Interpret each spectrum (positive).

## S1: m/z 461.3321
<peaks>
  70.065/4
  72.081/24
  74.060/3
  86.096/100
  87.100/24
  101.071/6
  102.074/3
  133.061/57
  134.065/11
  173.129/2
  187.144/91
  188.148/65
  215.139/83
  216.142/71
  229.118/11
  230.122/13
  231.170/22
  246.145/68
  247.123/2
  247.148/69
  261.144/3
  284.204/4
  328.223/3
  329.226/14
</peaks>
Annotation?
Small ions: 101.071 C4H9N2O+, 86.096 C5H12N+, 72.081 C4H10N+. Commonly read as 86.096 (leucine or isoleucine immonium), though other structures fit. No formula scored well. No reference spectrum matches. RT = 8.5 min

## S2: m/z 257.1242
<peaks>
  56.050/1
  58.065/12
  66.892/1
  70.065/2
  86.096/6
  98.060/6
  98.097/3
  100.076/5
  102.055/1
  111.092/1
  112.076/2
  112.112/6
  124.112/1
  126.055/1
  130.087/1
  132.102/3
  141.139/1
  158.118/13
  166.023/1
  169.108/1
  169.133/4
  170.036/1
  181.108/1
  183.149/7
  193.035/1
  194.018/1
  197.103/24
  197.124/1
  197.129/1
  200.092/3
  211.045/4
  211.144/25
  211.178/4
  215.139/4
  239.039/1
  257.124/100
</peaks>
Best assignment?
Ion formula probably C10H17N4O4+. Another ion of the same compound would help confirm this. Confidence 0.61. RT = 8.5 min.
Peaks:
- 257.124: C10H17N4O4+ (precursor)
- 200.092: C9H14NO4+ (CH3N3 lost)
- 197.103: C8H13N4O2+ (C2H4O2 lost)
- 181.108: C8H13N4O+ (C2H4O3 lost)
- 169.133: C9H17N2O+ (CN2O3 lost)
- 169.108: C7H13N4O+ (C3H4O3 lost)
- 158.118: C8H16NO2+ (C2HN3O2 lost)
- 141.139: C8H17N2+ (C2N2O4 lost)
- 132.102: C6H14NO2+ (C4H3N3O2 lost)
- 130.087: C6H12NO2+ (C4H5N3O2 lost)
- 126.055: C6H8NO2+ (C4H9N3O2 lost)
- 124.112: C8H14N+ (C2H3N3O4 lost)
- 112.112: C7H14N+ (C3H3N3O4 lost)
- 112.076: C6H10NO+ (C4H7N3O3 lost)
- 111.092: C6H11N2+ (C4H6N2O4 lost)
- 100.076: C5H10NO+ (C5H7N3O3 lost)
- 98.097: C6H12N+ (C4H5N3O4 lost)
- 98.060: C5H8NO+ (C5H9N3O3 lost)
- 86.096: C5H12N+ (C5H5N3O4 lost)
- 70.065: C4H8N+ (C6H9N3O4 lost)
- 58.065: C3H8N+ (C7H9N3O4 lost)
- 56.050: C3H6N+

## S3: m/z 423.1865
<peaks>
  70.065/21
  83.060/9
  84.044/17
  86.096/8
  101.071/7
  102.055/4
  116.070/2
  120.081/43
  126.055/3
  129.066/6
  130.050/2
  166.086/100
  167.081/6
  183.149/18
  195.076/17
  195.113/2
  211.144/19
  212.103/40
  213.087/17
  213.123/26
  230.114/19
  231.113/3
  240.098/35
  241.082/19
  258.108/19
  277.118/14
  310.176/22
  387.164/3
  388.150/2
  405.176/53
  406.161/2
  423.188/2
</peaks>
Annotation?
Likely formula C19H26N4O7 ([M+H]+, ion C19H27N4O7+). Confidence 0.95. RT = 8.5 min.
Peaks:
- 423.188: C19H27N4O7+ (precursor)
- 405.176: C19H25N4O6+ (H2O lost)
- 310.176: C15H24N3O4+ (C4H3NO3 lost)
- 277.118: C14H17N2O4+ (C5H10N2O3 lost)
- 258.108: C10H16N3O5+ (C9H11NO2 lost)
- 241.082: C10H13N2O5+ (C9H14N2O2 lost)
- 240.098: C10H14N3O4+ (C9H13NO3 lost)
- 230.114: C9H16N3O4+ (C10H11NO3 lost)
- 213.123: C10H17N2O3+
- 213.087: C9H13N2O4+
- 212.103: C9H14N3O3+
- 211.144: C11H19N2O2+
- 195.076: C9H11N2O3+
- 183.149: C10H19N2O+
- 167.081: C8H11N2O2+
- 166.086: C9H12NO2+
- 129.066: C5H9N2O2+
- 120.081: C8H10N+
- 101.071: C4H9N2O+
- 86.096: C5H12N+
- 84.044: C4H6NO+
- 83.060: C4H7N2+
- 70.065: C4H8N+
Candidates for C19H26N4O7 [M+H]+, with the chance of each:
- 0.27 Gln-Glu-Phe, NC(=O)CCC(N)C(=O)NC(CCC(=O)O)C(=O)NC(Cc1ccccc1)C(=O)O
- 0.10 Glu-Gln-Phe, NC(=O)CCC(NC(=O)C(N)CCC(=O)O)C(=O)NC(Cc1ccccc1)C(=O)O
- 0.63 other

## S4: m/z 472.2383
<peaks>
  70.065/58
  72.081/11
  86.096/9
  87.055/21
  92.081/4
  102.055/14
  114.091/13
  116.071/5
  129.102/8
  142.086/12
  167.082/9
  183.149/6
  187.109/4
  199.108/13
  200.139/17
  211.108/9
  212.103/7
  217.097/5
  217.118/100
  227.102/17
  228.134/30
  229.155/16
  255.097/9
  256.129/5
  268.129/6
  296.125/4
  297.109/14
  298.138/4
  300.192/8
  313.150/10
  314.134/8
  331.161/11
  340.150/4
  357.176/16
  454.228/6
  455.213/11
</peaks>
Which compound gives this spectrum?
Neutral losses: NH3 to 455.213. Small ions: 167.082 C8H11N2O2+, 142.086 C7H12NO2+, 129.102 C6H13N2O+, 116.071 C5H10NO2+, 114.091 C6H12NO+, 102.055 C4H8NO2+, 87.055 C3H7N2O+, 86.096 C5H12N+, 72.081 C4H10N+, 70.065 C4H8N+. Commonly read as 70.065 (proline immonium), though other structures fit. Ranked ion formulas (unconfirmed): C20H34N5O8+ (score 0.28, explains 100%). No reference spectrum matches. RT = 8.5 min

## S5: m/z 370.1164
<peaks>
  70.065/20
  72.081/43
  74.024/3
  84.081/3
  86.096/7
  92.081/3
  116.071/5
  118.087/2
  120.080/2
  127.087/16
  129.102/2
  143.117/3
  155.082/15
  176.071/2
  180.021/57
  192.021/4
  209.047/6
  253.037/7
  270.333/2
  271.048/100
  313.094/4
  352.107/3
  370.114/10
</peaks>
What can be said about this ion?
Ion formula probably C16H21ClN3O5+. Confidence 0.59. RT = 8.6 min.
Peaks:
- 370.114: C16H21ClN3O5+ (precursor)
- 313.094: C14H18ClN2O4+ (C2H3NO lost)
- 271.048: C11H12ClN2O4+ (C5H9NO lost)
- 253.037: C11H10ClN2O3+ (C5H11NO2 lost)
- 209.047: C10H10ClN2O+ (C6H11NO4 lost)
- 180.021: C9H7ClNO+ (C7H14N2O4 lost)
- 155.082: C7H11N2O2+
- 127.087: C6H11N2O+
- 116.071: C5H10NO2+
- 86.096: C5H12N+
- 72.081: C4H10N+
- 70.065: C4H8N+

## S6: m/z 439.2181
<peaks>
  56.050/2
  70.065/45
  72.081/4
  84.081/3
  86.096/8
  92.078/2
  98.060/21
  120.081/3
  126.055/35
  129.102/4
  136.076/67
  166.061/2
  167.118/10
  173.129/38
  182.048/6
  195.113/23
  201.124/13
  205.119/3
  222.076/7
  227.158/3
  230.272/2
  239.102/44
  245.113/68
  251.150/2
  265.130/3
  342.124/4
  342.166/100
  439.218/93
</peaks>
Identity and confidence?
Likely formula C20H30N4O7 ([M+H]+, ion C20H31N4O7+). Class: Polypeptides. Confidence 0.82. RT = 8.6 min.
Peaks:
- 439.218: C20H31N4O7+ (precursor)
- 342.166: C15H24N3O6+ (C5H7NO lost)
- 245.113: C10H17N2O5+ (C10H14N2O2 lost)
- 239.102: C11H15N2O4+
- 222.076: C11H12NO4+
- 201.124: C9H17N2O3+
- 195.113: C10H15N2O2+
- 173.129: C8H17N2O2+
- 167.118: C9H15N2O+
- 136.076: C8H10NO+
- 126.055: C6H8NO2+
- 98.060: C5H8NO+
- 86.096: C5H12N+
- 72.081: C4H10N+
- 70.065: C4H8N+
Candidates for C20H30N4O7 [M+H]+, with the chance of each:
- 0.09 O=C(O)CCC(NC(=O)C1CCCN1C(=O)C1CCCN1C(=O)C1CCCN1)C(=O)O (in silico)
- 0.03 O=C(O)CCC(NC(=O)C1CCCN1C(=O)C1CCCN1)C(=O)N1CCCC1C(=O)O (in silico)
- 0.88 other

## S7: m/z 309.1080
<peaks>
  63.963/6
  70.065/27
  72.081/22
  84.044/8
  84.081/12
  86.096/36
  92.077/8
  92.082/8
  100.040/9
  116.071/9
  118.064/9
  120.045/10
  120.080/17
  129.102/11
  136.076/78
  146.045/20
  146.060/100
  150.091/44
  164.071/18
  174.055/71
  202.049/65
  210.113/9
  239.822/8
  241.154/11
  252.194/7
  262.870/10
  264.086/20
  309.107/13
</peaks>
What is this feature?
Likely formula C14H16N2O6 ([M+H]+, ion C14H17N2O6+). Confidence 0.83. RT = 8.6 min.
Peaks:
- 309.107: C14H17N2O6+ (precursor)
- 264.086: C13H14NO5+ (CH3NO lost)
- 210.113: C11H16NO3+ (C3HNO3 lost)
- 202.049: C11H8NO3+ (C3H9NO3 lost)
- 174.055: C10H8NO2+ (C4H9NO4 lost)
- 164.071: C9H10NO2+ (C5H7NO4 lost)
- 150.091: C9H12NO+ (C5H5NO5 lost)
- 146.060: C9H8NO+ (C5H9NO5 lost)
- 146.045: C5H8NO4+ (C9H9NO2 lost)
- 136.076: C8H10NO+ (C6H7NO5 lost)
- 129.102: C6H13N2O+ (C8H4O5 lost)
- 120.080: C8H10N+ (C6H7NO6 lost)
- 120.045: C7H6NO+ (C7H11NO5 lost)
- 118.064: C8H8N+ (C6H9NO6 lost)
- 116.071: C5H10NO2+ (C9H7NO4 lost)
- 100.040: C4H6NO2+
- 86.096: C5H12N+
- 84.081: C5H10N+
- 84.044: C4H6NO+
- 72.081: C4H10N+
- 70.065: C4H8N+

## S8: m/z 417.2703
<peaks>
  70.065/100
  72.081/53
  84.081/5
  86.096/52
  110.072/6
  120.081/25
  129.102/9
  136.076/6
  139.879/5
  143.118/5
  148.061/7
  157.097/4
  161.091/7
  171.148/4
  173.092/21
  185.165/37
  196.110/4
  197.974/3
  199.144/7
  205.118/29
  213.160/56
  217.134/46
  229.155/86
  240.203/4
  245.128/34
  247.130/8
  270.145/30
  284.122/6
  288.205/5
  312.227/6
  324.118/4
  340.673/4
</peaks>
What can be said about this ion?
Likely formula C19H36N4O6 ([M+H]+, ion C19H37N4O6+). Confidence 0.81. RT = 8.6 min.
Peaks:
- 312.227: C16H30N3O3+ (C3H7NO3 lost)
- 270.145: C12H20N3O4+ (C7H17NO2 lost)
- 229.155: C11H21N2O3+ (C8H16N2O3 lost)
- 217.134: C13H17N2O+
- 213.160: C11H21N2O2+
- 205.118: C8H17N2O4+
- 199.144: C10H19N2O2+
- 185.165: C10H21N2O+
- 173.092: C7H13N2O3+
- 171.148: C9H19N2O+
- 161.091: C6H13N2O3+
- 157.097: C7H13N2O2+
- 148.061: C5H10NO4+
- 143.118: C7H15N2O+
- 136.076: C8H10NO+
- 129.102: C6H13N2O+
- 120.081: C8H10N+
- 110.072: C5H8N3+
- 86.096: C5H12N+
- 84.081: C5H10N+
- 72.081: C4H10N+
- 70.065: C4H8N+

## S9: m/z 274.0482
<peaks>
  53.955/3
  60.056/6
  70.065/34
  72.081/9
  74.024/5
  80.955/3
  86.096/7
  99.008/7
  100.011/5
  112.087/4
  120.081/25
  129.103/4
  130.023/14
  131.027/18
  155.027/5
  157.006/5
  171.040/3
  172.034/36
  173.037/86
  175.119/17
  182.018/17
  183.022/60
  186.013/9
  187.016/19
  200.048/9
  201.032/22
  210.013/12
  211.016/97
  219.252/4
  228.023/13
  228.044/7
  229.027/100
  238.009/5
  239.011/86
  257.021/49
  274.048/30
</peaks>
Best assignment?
Neutral losses: NH3 to 257.021, H2O + NH3 to 239.011, CH3NO to 229.027. Small ions: 120.081 C8H10N+, 99.008 C4H3O3+, 72.081 C4H10N+, 70.065 C4H8N+. Commonly read as 120.081 (phenylalanine immonium), 70.065 (proline immonium), though other structures fit. No formula scored well. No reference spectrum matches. RT = 8.6 min

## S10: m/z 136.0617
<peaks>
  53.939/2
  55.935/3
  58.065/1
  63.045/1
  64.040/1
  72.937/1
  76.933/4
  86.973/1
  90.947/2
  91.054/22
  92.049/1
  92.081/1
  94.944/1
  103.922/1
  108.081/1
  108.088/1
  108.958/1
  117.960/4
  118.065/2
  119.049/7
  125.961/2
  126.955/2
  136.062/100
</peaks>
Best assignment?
Ion formula probably C5H6N5+. The call may need more than this one scan. RT = 8.6 min

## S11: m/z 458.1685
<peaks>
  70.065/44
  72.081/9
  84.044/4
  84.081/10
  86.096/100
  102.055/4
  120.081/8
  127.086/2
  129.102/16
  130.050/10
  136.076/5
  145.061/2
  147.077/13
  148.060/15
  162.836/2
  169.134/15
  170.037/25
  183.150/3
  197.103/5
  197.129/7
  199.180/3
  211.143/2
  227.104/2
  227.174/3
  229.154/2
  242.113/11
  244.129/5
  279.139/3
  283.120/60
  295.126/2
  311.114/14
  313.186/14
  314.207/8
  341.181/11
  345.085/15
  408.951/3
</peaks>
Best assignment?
Ion formula probably C20H29ClN3O7+. Confidence 0.61. RT = 8.7 min.
Peaks:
- 345.085: C14H18ClN2O6+ (C6H11NO lost)
- 311.114: C15H20ClN2O3+ (C5H9NO4 lost)
- 283.120: C14H20ClN2O2+ (C6H9NO5 lost)
- 244.129: C10H18N3O4+
- 242.113: C10H16N3O4+
- 197.129: C10H17N2O2+
- 197.103: C7H17O6+
- 170.037: C8H9ClNO+
- 169.134: C9H17N2O+
- 148.060: C5H10NO4+
- 147.077: C5H11N2O3+
- 136.076: C8H10NO+
- 130.050: C5H8NO3+
- 129.102: C6H13N2O+
- 120.081: C8H10N+
- 102.055: C4H8NO2+
- 86.096: C5H12N+
- 84.081: C5H10N+
- 84.044: C4H6NO+
- 72.081: C4H10N+
- 70.065: C4H8N+

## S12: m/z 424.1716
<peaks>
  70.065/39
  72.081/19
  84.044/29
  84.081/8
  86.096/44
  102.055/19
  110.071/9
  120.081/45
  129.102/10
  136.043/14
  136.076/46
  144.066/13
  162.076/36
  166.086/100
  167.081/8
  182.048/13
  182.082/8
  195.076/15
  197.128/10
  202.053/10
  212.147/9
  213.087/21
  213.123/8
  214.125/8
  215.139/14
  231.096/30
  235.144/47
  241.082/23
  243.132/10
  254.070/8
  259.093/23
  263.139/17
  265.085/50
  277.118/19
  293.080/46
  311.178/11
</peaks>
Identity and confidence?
Likely formula C19H25N3O8 ([M+H]+, ion C19H26N3O8+). Confidence 0.75. RT = 8.7 min.
Peaks:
- 293.080: C16H11N3O3+•
- 277.118: C14H17N2O4+ (C5H9NO4 lost)
- 263.139: C14H19N2O3+ (C5H7NO5 lost)
- 259.093: C10H15N2O6+ (C9H11NO2 lost)
- 241.082: C10H13N2O5+ (C9H13NO3 lost)
- 235.144: C13H19N2O2+ (C6H7NO6 lost)
- 215.139: C10H19N2O3+
- 213.123: C10H17N2O3+
- 213.087: C9H13N2O4+
- 197.128: C10H17N2O2+
- 195.076: C9H11N2O3+
- 182.082: C9H12NO3+
- 182.048: C11H6N2O+•
- 167.081: C8H11N2O2+
- 166.086: C9H12NO2+
- 162.076: C6H12NO4+
- 144.066: C6H10NO3+
- 136.076: C8H10NO+
- 129.102: C6H13N2O+
- 120.081: C8H10N+
- 110.071: C5H8N3+
- 102.055: C4H8NO2+
- 86.096: C5H12N+
- 84.081: C5H10N+
- 84.044: C4H6NO+
- 72.081: C4H10N+
- 70.065: C4H8N+
Candidates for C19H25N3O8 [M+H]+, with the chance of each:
- 0.34 Glu-Glu-Phe, NC(CCC(=O)O)C(=O)NC(CCC(=O)O)C(=O)NC(Cc1ccccc1)C(=O)O
- 0.05 NC(CCC(=O)O)C(=O)NC(CCC(=O)NC(Cc1ccccc1)C(=O)O)C(=O)O
- 0.61 other

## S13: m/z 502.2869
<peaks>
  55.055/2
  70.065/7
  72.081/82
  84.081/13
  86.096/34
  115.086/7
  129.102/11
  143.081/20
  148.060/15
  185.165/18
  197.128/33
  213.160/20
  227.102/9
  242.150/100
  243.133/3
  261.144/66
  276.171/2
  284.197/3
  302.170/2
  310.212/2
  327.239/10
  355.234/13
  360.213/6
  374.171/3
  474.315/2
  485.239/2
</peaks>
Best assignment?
Ion formula probably C22H40N5O8+. Confidence 0.66. RT = 8.7 min.
Peaks:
- 360.213: C16H30N3O6+ (C6H10N2O2 lost)
- 327.239: C16H31N4O3+ (C6H9NO5 lost)
- 261.144: C11H21N2O5+
- 242.150: C11H20N3O3+
- 227.102: C10H15N2O4+
- 213.160: C11H21N2O2+
- 197.128: C10H17N2O2+
- 185.165: C10H21N2O+
- 148.060: C5H10NO4+
- 143.081: C6H11N2O2+
- 129.102: C6H13N2O+
- 115.086: C5H11N2O+
- 86.096: C5H12N+
- 84.081: C5H10N+
- 72.081: C4H10N+
- 70.065: C4H8N+

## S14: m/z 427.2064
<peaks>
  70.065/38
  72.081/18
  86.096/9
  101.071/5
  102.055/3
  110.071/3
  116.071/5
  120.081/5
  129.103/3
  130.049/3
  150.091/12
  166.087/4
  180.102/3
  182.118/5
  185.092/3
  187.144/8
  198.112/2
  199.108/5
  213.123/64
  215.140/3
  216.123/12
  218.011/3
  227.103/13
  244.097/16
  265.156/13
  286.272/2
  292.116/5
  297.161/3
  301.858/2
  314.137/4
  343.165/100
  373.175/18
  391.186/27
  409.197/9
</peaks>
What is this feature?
Ion formula probably C20H31N2O8+. Confidence 0.58. RT = 8.7 min.
Peaks:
- 409.197: C20H29N2O7+ (H2O lost)
- 391.186: C20H27N2O6+ (2 H2O lost)
- 373.175: C20H25N2O5+ (3 H2O lost)
- 343.165: C19H23N2O4+ (CH8O4 lost)
- 265.156: C14H21N2O3+ (C6H10O5 lost)
- 227.103: C10H15N2O4+
- 216.123: C10H18NO4+
- 213.123: C10H17N2O3+
- 199.108: C9H15N2O3+
- 187.144: C9H19N2O2+
- 182.118: C10H16NO2+
- 150.091: C9H12NO+
- 120.081: C8H10N+
- 116.071: C5H10NO2+
- 101.071: C4H9N2O+
- 86.096: C5H12N+
- 72.081: C4H10N+
- 70.065: C4H8N+

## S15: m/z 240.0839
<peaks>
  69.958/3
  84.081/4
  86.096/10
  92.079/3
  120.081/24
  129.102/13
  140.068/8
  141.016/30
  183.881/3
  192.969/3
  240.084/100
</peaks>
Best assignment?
Ion formula probably C9H15NNaO5+. Confidence 0.70. RT = 8.7 min.
Peaks:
- 240.084: C9H15NNaO5+ (precursor)
- 141.016: C4H6NaO4+ (C5H9NO lost)
- 140.068: C5H11NNaO2+ (C4H4O3 lost)
- 120.081: C8H10N+ (CH5NaO5 lost)
- 86.096: C5H12N+ (C4H3NaO5 lost)
- 84.081: C5H10N+ (C4H5NaO5 lost)

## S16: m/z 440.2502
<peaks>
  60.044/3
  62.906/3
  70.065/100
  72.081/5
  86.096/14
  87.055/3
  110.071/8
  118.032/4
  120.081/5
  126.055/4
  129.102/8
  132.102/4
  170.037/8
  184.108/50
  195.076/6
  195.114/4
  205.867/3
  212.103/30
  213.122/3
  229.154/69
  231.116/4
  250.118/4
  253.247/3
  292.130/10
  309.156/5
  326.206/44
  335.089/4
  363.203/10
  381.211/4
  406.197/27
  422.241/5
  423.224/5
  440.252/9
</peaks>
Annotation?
Ion formula probably C20H34N5O6+. This scan alone may not settle the call. Confidence 0.68. RT = 8.7 min.
Peaks:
- 440.252: C20H34N5O6+ (precursor)
- 423.224: C20H31N4O6+ (NH3 lost)
- 422.241: C20H32N5O5+ (H2O lost)
- 363.203: C18H27N4O4+ (C2H7NO2 lost)
- 326.206: C16H28N3O4+ (C4H6N2O2 lost)
- 309.156: C14H21N4O4+ (C6H13NO2 lost)
- 250.118: C12H16N3O3+ (C8H18N2O3 lost)
- 229.154: C11H21N2O3+
- 212.103: C9H14N3O3+
- 195.076: C9H11N2O3+
- 184.108: C8H14N3O2+
- 132.102: C6H14NO2+
- 129.102: C6H13N2O+
- 120.081: C8H10N+
- 110.071: C5H8N3+
- 86.096: C5H12N+
- 72.081: C4H10N+
- 70.065: C4H8N+

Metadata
Species: Homo sapiens
Preparation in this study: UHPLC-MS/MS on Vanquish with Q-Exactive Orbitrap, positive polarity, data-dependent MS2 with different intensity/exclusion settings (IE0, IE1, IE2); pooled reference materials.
Sample metadata: material: vaginal fluid; method: LC-MS/MS positive, data-dependent MS2 setting IE1
Project: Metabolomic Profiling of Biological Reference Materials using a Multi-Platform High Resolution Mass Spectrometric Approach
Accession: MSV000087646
